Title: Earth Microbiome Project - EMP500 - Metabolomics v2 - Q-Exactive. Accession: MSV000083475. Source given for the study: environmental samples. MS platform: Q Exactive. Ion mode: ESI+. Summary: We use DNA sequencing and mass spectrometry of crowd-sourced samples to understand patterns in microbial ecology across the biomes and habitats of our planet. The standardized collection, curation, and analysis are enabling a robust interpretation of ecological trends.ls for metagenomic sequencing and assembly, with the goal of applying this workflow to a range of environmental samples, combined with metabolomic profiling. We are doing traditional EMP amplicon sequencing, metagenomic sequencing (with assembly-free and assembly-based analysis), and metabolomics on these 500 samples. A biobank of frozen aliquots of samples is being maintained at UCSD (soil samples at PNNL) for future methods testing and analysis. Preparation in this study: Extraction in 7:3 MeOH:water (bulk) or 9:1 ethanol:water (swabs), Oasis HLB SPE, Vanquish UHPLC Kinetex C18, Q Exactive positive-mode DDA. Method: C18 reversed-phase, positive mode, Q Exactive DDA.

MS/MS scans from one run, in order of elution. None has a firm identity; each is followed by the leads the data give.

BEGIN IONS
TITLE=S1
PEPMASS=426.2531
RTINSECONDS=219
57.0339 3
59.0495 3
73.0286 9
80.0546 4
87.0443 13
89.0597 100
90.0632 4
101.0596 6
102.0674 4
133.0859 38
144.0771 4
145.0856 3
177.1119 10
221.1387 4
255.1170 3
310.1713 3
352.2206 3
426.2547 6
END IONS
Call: Fragments with one fitting formula: 133.0859 C6H13O3+, 101.0596 C5H9O2+, 89.0597 C4H9O2+, 87.0443 C4H7O2+, 73.0286 C3H5O2+.

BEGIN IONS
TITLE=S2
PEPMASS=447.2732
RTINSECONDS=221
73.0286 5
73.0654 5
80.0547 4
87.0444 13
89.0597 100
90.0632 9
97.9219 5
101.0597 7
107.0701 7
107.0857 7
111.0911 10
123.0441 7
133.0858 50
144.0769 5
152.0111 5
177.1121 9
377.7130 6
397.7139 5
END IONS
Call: Fragments with one fitting formula: 144.0769 C5H10N3O2+, 133.0858 C6H13O3+, 123.0441 C7H7O2+, 107.0857 C8H11+, 107.0701 C4H11O3+, 101.0597 C5H9O2+, 89.0597 C4H9O2+, 87.0444 C4H7O2+, 73.0286 C3H5O2+. Formula candidates: C26H39O6+ (score 0.22, explains 63%).

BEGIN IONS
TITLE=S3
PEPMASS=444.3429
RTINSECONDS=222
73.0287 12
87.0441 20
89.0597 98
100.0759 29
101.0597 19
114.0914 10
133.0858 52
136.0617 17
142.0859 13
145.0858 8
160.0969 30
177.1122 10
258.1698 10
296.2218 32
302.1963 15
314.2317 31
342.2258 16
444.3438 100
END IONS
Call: Formula candidates: C23H46N3O5+ (score 0.52, explains 88%). Top candidate: [M+H]+ of C23H45N3O5. Under C23H46N3O5+: peaks explained: 314.2317 C17H32NO4+, 302.1963 C15H28NO5+, 296.2218 C17H30NO3+, 258.1698 C13H24NO4+, 160.0969 C7H14NO3+, 145.0858 C7H13O3+, 142.0859 C7H12NO2+, 114.0914 C6H12NO+, 101.0597 C5H9O2+, 100.0759 C5H10NO+, 87.0441 C4H7O2+, 73.0287 C3H5O2+.

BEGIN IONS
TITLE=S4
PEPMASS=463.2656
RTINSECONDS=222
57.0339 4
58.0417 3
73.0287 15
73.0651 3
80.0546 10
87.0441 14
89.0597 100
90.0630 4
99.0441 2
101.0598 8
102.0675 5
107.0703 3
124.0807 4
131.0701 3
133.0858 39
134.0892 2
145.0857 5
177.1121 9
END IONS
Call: Ion formula probably C24H40NaO7+. This ion alone may not settle the call. (p = 0.52).
Assigned peaks: 73.0287 C3H5O2+; 87.0441 C4H7O2+; 101.0598 C5H9O2+; 145.0857 C7H13O3+

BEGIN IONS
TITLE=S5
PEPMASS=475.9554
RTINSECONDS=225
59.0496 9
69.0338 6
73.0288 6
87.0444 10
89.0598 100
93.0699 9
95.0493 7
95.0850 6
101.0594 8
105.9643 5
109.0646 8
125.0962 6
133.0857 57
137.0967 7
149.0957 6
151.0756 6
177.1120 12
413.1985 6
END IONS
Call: Fragments with one fitting formula: 151.0756 C9H11O2+, 149.0957 C10H13O+, 133.0857 C6H13O3+, 125.0962 C8H13O+, 109.0646 C7H9O+, 101.0594 C5H9O2+, 95.0850 C7H11+, 95.0493 C6H7O+, 93.0699 C7H9+, 89.0598 C4H9O2+, 87.0444 C4H7O2+, 73.0288 C3H5O2+, 69.0338 C4H5O+, 59.0496 C3H7O+.

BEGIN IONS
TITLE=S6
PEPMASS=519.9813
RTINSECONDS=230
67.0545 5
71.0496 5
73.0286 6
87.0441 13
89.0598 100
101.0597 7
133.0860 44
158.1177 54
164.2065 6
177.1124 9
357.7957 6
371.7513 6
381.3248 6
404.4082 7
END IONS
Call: Fragments with one fitting formula: 158.1177 C8H16NO2+, 133.0860 C6H13O3+, 101.0597 C5H9O2+, 89.0598 C4H9O2+, 87.0441 C4H7O2+, 73.0286 C3H5O2+, 67.0545 C5H7+.

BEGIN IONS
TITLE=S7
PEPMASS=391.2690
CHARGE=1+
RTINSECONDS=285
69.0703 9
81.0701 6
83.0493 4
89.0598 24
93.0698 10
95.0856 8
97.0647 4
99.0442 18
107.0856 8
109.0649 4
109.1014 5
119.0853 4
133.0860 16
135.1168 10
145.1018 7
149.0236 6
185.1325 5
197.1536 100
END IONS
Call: Ion formula probably C20H39O7+. (p = 0.55).
Assigned peaks: 69.0703 C5H9+; 81.0701 C6H9+; 89.0598 C4H9O2+; 93.0698 C7H9+; 95.0856 C7H11+; 97.0647 C6H9O+; 99.0442 C5H7O2+; 107.0856 C8H11+; 109.1014 C8H13+; 119.0853 C9H11+; 133.0860 C6H13O3+; 135.1168 C10H15+; 145.1018 C11H13+; 149.0236 C8H5O3+; 185.1325 C14H17+; 197.1536 C12H21O2+ loss of C8H18O5

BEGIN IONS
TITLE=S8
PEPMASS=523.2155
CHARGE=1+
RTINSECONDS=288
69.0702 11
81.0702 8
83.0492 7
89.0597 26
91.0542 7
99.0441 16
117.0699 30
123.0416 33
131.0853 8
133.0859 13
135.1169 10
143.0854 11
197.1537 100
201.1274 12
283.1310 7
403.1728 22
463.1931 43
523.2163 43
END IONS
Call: Likely formula C24H36O11 ([M+Na]+, ion C24H36NaO11+). This scan alone may not settle the call. (p = 0.91).
Assigned peaks: 69.0702 C5H9+; 81.0702 C6H9+; 83.0492 C5H7O+; 89.0597 C4H9O2+; 91.0542 C7H7+; 99.0441 C5H7O2+; 117.0699 C9H9+; 123.0416 C5H8NaO2+; 131.0853 C10H11+; 133.0859 C6H13O3+; 135.1169 C10H15+; 143.0854 C11H11+; 197.1537 C12H21O2+; 201.1274 C14H17O+; 283.1310 C16H20NaO3+; 403.1728 C20H28NaO7+ loss of C4H8O4; 463.1931 C22H32NaO9+ loss of C2H4O2; 523.2163 precursor

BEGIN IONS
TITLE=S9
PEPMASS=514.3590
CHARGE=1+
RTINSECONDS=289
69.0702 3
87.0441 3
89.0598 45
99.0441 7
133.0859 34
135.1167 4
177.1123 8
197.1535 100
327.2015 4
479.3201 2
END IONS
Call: Fragments with one fitting formula: 133.0859 C6H13O3+, 99.0441 C5H7O2+, 89.0598 C4H9O2+. Formula candidates: C24H52NO10+ (score 0.49, explains 100%).

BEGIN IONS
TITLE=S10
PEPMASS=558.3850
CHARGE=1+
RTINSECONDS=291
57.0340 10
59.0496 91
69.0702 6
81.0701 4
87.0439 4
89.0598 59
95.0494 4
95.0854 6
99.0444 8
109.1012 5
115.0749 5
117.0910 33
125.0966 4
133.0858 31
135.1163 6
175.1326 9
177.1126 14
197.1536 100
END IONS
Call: Ion formula probably C26H56NO11+. (p = 0.58).
Ranked candidates for C26H52O11 [M+NH4]+: CCCCCCCCOCCOCCOCCOCCOCCOCCOCCOCCOCC(=O)O: 0.39; none of these: 0.61
Assigned peaks: 57.0340 C3H5O+; 59.0496 C3H7O+; 69.0702 C5H9+; 87.0439 C4H7O2+; 89.0598 C4H9O2+; 95.0494 C6H7O+; 95.0854 C7H11+; 99.0444 C5H7O2+; 109.1012 C8H13+; 115.0749 C6H11O2+; 117.0910 C6H13O2+; 133.0858 C6H13O3+; 135.1163 C10H15+; 175.1326 C9H19O3+; 177.1126 C8H17O4+; 197.1536 C12H21O2+

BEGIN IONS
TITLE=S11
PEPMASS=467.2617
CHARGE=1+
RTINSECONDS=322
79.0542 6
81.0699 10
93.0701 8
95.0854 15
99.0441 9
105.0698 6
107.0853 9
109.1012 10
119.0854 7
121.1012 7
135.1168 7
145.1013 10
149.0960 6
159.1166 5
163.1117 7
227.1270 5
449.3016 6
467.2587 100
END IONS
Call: Fragments with one fitting formula: 163.1117 C11H15O+, 159.1166 C12H15+, 149.0960 C10H13O+, 145.1013 C11H13+, 135.1168 C10H15+, 119.0854 C9H11+, 109.1012 C8H13+, 107.0853 C8H11+, 105.0698 C8H9+, 99.0441 C5H7O2+, 95.0854 C7H11+, 93.0701 C7H9+, 81.0699 C6H9+, 79.0542 C6H7+. Formula candidates: C23H40NaO8+ (score 0.10, explains 91%).

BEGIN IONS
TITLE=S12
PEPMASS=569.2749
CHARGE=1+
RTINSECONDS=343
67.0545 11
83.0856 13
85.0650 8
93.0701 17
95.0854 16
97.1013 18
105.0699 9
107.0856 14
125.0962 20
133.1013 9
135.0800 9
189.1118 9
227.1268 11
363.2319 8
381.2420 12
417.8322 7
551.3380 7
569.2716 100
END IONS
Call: Fragments with one fitting formula: 135.0800 C9H11O+, 133.1013 C10H13+, 125.0962 C8H13O+, 107.0856 C8H11+, 105.0699 C8H9+, 97.1013 C7H13+, 95.0854 C7H11+, 93.0701 C7H9+, 85.0650 C5H9O+, 83.0856 C6H11+, 67.0545 C5H7+.

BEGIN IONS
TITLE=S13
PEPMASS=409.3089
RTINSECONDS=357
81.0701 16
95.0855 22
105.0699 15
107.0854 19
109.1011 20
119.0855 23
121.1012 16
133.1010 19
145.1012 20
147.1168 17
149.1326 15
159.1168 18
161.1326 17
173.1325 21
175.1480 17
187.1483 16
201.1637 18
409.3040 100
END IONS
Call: Fragments with one fitting formula: 173.1325 C13H17+, 161.1326 C12H17+, 159.1168 C12H15+, 149.1326 C11H17+, 147.1168 C11H15+, 145.1012 C11H13+, 133.1010 C10H13+, 119.0855 C9H11+, 109.1011 C8H13+, 107.0854 C8H11+, 105.0699 C8H9+, 95.0855 C7H11+, 81.0701 C6H9+. Formula candidates: C20H45N2O4S+ (score 0.13, explains 100%).

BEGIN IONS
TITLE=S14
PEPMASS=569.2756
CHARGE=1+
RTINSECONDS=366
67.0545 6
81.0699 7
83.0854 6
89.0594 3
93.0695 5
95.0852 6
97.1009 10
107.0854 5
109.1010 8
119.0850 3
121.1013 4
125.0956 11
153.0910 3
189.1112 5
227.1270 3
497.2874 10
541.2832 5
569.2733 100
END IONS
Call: Fragments with one fitting formula: 153.0910 C9H13O2+, 125.0956 C8H13O+, 119.0850 C9H11+, 109.1010 C8H13+, 107.0854 C8H11+, 97.1009 C7H13+, 95.0852 C7H11+, 93.0695 C7H9+, 89.0594 C4H9O2+, 83.0854 C6H11+, 81.0699 C6H9+, 67.0545 C5H7+.

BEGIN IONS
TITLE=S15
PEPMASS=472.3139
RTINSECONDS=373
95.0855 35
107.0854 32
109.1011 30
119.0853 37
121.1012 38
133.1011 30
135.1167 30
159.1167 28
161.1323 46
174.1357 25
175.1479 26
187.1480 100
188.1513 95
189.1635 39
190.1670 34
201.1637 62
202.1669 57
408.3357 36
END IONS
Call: Fragments with one fitting formula: 161.1323 C12H17+, 159.1167 C12H15+, 135.1167 C10H15+, 133.1011 C10H13+, 119.0853 C9H11+, 109.1011 C8H13+, 107.0854 C8H11+, 95.0855 C7H11+.

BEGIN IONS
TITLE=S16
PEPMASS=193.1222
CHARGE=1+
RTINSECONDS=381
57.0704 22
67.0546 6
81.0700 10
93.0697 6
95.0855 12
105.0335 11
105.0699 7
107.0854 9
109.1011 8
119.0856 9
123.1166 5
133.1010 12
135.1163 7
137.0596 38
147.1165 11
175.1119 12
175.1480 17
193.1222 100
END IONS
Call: Likely formula C12H16O2 ([M+H]+, ion C12H17O2+). (p = 0.73).
Assigned peaks: 57.0704 C4H9+ loss of C8H8O2; 67.0546 C5H7+ loss of C7H10O2; 81.0700 C6H9+ loss of C6H8O2; 93.0697 C7H9+ loss of C5H8O2; 95.0855 C7H11+ loss of C5H6O2; 105.0335 C7H5O+ loss of C5H12O; 105.0699 C8H9+ loss of C4H8O2; 107.0854 C8H11+ loss of C4H6O2; 109.1011 C8H13+ loss of C4H4O2; 119.0856 C9H11+ loss of C3H6O2; 123.1166 C9H15+ loss of C3H2O2; 133.1010 C10H13+ loss of C2H4O2; 135.1163 C10H15+ loss of C2H2O2; 137.0596 C8H9O2+ loss of C4H8; 147.1165 C11H15+ loss of CH2O2; 175.1119 C12H15O+ loss of H2O; 193.1222 precursor

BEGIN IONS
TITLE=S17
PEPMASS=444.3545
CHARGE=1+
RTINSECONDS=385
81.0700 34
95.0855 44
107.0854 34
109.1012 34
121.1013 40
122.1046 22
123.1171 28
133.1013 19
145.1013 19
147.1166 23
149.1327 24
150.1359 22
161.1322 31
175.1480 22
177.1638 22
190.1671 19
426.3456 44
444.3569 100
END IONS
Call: The ion is C29H47O3+. The selected precursor is its M+1 isotope peak. (p = 0.95)

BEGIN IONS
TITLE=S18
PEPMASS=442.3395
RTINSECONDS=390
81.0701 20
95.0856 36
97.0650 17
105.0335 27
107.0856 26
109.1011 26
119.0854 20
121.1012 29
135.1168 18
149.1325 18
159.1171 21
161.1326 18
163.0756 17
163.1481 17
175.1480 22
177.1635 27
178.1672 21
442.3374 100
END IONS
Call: Ion formula probably C29H45O3+. The selected precursor is its M+1 isotope peak. (p = 0.78)

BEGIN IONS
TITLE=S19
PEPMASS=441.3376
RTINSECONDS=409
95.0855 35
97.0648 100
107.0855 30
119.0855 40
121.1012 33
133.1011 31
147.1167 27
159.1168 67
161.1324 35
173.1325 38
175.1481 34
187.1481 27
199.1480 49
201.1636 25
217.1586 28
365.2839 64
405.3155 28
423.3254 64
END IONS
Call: Precursor loses 2 H2O to 405.3155. Formula candidates: C29H45O3+ (score 0.88, explains 100%). Under C29H45O3+: assigned ions: 423.3254 C29H43O2+, 405.3155 C29H41O+, 365.2839 C26H37O+, 217.1586 C15H21O+, 201.1636 C15H21+, 199.1480 C15H19+, 187.1481 C14H19+, 175.1481 C13H19+, 173.1325 C13H17+, 161.1324 C12H17+, 159.1168 C12H15+, 147.1167 C11H15+, 133.1011 C10H13+, 119.0855 C9H11+, 107.0855 C8H11+, 97.0648 C6H9O+, 95.0855 C7H11+.

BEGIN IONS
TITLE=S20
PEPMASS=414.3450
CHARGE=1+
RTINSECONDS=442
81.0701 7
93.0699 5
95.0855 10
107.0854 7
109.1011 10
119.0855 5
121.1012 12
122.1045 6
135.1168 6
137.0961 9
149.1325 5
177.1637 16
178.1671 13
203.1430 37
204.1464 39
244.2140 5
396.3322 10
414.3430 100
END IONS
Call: Ion formula probably C28H45O2+. The selected precursor is its M+1 isotope peak. (p = 0.68)

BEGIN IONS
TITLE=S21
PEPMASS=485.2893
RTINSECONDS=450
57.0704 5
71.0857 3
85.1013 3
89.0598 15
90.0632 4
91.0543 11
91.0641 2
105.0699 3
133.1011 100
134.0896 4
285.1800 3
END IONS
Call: [M+H]+ of C29H40O6; best candidate, uncertain: CCCc1ccc(C2OC(C(O)CO)C3OC(c4ccc(CCC)cc4)OC(CCC)C3O2)cc1. Likely class: Benzene and substituted derivatives. (p = 0.70).
Ranked candidates for C29H40O6 [M+H]+: CCCc1ccc(C2OC(C(O)CO)C3OC(c4ccc(CCC)cc4)OC(CCC)C3O2)cc1: 0.70; none of these: 0.30
Assigned peaks: 57.0704 C4H9+; 91.0543 C7H7+; 133.1011 C10H13+

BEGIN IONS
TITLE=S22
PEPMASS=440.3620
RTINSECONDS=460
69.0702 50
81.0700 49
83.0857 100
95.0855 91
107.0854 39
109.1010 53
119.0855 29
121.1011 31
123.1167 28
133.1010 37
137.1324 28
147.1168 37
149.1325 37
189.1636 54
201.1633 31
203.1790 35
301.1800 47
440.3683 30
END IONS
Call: Ion formula probably C30H47O2+. The selected precursor is its M+1 isotope peak. (p = 0.86)

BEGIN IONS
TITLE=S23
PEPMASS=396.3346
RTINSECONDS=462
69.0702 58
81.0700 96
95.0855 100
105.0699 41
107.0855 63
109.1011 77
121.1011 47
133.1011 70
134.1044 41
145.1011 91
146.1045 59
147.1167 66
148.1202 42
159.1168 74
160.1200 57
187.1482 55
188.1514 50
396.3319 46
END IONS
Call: Ion formula probably C28H43O+. The selected precursor is its M+1 isotope peak. (p = 0.61)

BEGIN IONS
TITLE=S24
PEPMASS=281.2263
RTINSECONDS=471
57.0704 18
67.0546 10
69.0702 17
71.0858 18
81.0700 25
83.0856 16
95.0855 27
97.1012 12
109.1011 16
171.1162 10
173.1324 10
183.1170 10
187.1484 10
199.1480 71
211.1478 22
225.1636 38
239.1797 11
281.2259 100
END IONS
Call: Ion formula probably C21H29+. (p = 0.67).
Assigned peaks: 57.0704 C4H9+; 67.0546 C5H7+; 69.0702 C5H9+; 71.0858 C5H11+; 81.0700 C6H9+; 83.0856 C6H11+ loss of C15H18; 95.0855 C7H11+ loss of C14H18; 97.1012 C7H13+ loss of C14H16; 109.1011 C8H13+ loss of C13H16; 171.1162 C13H15+ loss of C8H14; 173.1324 C13H17+ loss of C8H12; 183.1170 C14H15+ loss of C7H14; 187.1484 C14H19+ loss of C7H10; 199.1480 C15H19+ loss of C6H10; 211.1478 C16H19+ loss of C5H10; 225.1636 C17H21+ loss of C4H8; 239.1797 C18H23+ loss of C3H6; 281.2259 precursor

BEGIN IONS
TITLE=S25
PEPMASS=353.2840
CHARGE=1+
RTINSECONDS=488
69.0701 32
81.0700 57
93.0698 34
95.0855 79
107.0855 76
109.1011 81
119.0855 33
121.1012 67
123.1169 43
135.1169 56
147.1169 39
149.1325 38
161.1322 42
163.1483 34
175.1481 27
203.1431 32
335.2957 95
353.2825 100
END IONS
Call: The ion is C25H37O+. This ion alone may not settle the call. (p = 0.93).
Assigned peaks: 69.0701 C5H9+; 81.0700 C6H9+; 93.0698 C7H9+; 95.0855 C7H11+; 107.0855 C8H11+; 109.1011 C8H13+; 119.0855 C9H11+; 123.1169 C9H15+; 135.1169 C10H15+; 147.1169 C11H15+; 149.1325 C11H17+; 161.1322 C12H17+ loss of C13H20O; 163.1483 C12H19+ loss of C13H18O; 175.1481 C13H19+ loss of C12H18O; 203.1431 C14H19O+ loss of C11H18; 353.2825 precursor
